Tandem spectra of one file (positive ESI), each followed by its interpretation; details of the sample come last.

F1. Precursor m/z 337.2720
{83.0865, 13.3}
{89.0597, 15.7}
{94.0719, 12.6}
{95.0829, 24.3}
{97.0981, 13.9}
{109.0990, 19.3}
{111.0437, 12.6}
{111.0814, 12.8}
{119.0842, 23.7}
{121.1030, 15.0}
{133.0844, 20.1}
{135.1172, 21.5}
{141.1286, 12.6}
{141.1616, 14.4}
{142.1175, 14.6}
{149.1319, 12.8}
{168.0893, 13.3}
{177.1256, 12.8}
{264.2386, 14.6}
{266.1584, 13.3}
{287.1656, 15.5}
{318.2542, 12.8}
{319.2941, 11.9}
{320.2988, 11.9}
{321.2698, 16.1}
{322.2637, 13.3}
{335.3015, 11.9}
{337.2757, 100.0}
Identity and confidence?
Best ion formula, uncertain: C21H37O3+. A better scan would help confirm this. RT 7.2 min.

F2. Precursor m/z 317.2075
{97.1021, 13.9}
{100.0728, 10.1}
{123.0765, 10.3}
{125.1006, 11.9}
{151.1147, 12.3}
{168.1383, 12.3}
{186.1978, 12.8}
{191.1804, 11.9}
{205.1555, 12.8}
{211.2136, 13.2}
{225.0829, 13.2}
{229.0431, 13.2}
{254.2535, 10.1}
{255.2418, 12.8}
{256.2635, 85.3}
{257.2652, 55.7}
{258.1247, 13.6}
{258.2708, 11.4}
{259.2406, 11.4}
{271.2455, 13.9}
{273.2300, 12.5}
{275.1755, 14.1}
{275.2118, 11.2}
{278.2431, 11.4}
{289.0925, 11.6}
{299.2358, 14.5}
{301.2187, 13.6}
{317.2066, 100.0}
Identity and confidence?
Fragments with one fitting formula: 97.1021 C7H13+. No formula scored well. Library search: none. RT 7.4 min.

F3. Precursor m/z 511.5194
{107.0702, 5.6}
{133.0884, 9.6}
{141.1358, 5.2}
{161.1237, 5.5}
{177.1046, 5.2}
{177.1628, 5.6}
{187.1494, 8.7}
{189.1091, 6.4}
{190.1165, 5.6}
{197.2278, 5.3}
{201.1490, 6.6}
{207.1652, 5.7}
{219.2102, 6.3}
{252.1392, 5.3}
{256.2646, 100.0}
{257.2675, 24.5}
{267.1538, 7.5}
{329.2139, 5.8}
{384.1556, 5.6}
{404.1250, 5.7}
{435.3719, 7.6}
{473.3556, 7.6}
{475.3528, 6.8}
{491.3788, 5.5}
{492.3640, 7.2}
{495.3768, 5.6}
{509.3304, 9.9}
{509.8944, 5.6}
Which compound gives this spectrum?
Possibly a dimer of the ion at 256.2646. Fragments with one fitting formula: 107.0702 C4H11O3+. Ranked ion formulas (unconfirmed): C32H67N2O2+ (score 0.14, explains 30%). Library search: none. RT 7.4 min.

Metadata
Listed for the study as a whole: Homo sapiens, environmental samples
Acquired on: maXis
Preparation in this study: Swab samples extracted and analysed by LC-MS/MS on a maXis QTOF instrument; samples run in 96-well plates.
Run details: material: house floor surface
Data set: Amazon skin and environmental samples
Repository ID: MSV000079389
